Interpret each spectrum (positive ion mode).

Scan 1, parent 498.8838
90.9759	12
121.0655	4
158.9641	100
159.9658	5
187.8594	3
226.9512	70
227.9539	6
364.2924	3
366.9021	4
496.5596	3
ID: Likely inorganic or metal-containing ion. tR 11.9 min.

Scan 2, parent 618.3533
146.9866	17
184.0687	23
320.2520	35
419.2177	20
433.2884	22
435.3025	53
559.3041	100
560.3043	78	C29H48NNaO6P+ loss of C3H6O
561.3141	22
616.4022	49
ID: Tentatively the lipid LPC 24:6 (C32H54NO7P, [M+Na]+). This ion alone may not settle the call. tR 6.6 min.

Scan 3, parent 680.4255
125.0919	6
184.0734	100
185.0799	8	C9H13O4+
200.9482	7
251.1697	7
276.1057	7
471.7564	7
497.3846	19
620.6793	6
678.4295	7
ID: Ion formula probably C37H63NO8P+. tR 7.3 min.

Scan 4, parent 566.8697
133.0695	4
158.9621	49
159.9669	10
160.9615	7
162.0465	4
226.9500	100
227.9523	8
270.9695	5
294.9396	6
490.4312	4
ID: Likely inorganic or metal-containing ion. tR 10.9 min.

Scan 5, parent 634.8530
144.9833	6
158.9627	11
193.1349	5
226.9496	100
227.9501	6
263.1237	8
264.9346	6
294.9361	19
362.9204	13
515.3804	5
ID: Likely inorganic or metal-containing ion. This scan alone may not settle the call. tR 10.2 min.

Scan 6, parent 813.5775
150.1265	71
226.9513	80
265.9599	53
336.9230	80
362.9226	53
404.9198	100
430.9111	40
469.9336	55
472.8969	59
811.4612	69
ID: Ion formula probably C44H82N2O9P+. Some main peaks are unassigned, so the spectrum may be mixed. tR 11.3 min.

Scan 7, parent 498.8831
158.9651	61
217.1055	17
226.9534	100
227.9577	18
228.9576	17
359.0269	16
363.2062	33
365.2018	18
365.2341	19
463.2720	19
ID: Likely inorganic or metal-containing ion. This scan alone may not settle the call. tR 9.1 min.

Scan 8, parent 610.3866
133.1023	4	C10H13+
168.0768	10	C5H15NO3P+
184.0733	100	C5H15NO4P+
185.0740	12
241.1193	7
265.1548	4	C12H26O4P+
529.3301	4	C28H50O7P+ loss of C5H7N
568.2626	4
608.3716	7
608.4120	5
ID: Ion formula probably C33H57NO7P+. tR 7.2 min.

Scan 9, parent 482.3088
104.1096	10
109.1031	9
118.9240	10
137.0993	10
289.1531	9
308.2929	10	C20H38NO+ loss of C6H6O6
310.3091	100	C20H40NO+ loss of C6H4O6
311.3131	26
413.1483	10
423.2167	10
ID: Ion formula probably C26H44NO7+. The call may need more than this one scan. tR 6.3 min.

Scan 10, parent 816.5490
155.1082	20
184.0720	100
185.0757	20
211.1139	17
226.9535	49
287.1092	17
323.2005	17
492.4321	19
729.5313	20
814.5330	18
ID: Ion formula probably C45H80NNaO8P+. This ion alone may not settle the call. tR 8.6 min.

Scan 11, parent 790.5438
184.0731	19
226.9540	53
378.9154	13
445.3331	13
731.5012	100
732.4977	29
733.4716	16	C40H71NaO8P+ loss of C3H7N
733.5134	21
787.5531	18
788.5682	18
ID: Ion formula probably C43H78NNaO8P+. tR 9.7 min.

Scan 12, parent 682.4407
104.1089	13
152.0748	9
184.0732	100	C5H15NO4P+
185.0782	15
292.6870	9
500.3519	8
532.3721	26
623.3200	11
646.4498	18
680.4222	9
ID: Ion formula probably C37H65NO8P+. tR 6.9 min.

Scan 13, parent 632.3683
115.0410	12
184.0748	21
276.0955	11
449.3232	13
450.3408	10
571.3212	10	C31H49NaO6P+ loss of C2H7NO
573.3186	100
574.3127	24
575.3004	11
630.4479	14
ID: Ion formula probably C33H56NNaO7P+. This ion alone may not settle the call. tR 7.1 min.

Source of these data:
Organism: Acropora yongei
Instrument: maXis
Preparation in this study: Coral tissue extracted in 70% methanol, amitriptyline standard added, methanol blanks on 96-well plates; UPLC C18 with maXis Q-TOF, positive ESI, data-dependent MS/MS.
Material: coral tissue extract
Extract: 70% methanol
Method: C18 UPLC, positive ESI, maXis Q-TOF
Study: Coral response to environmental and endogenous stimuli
Tags: coral, bleaching, growth, ontogeny
Repository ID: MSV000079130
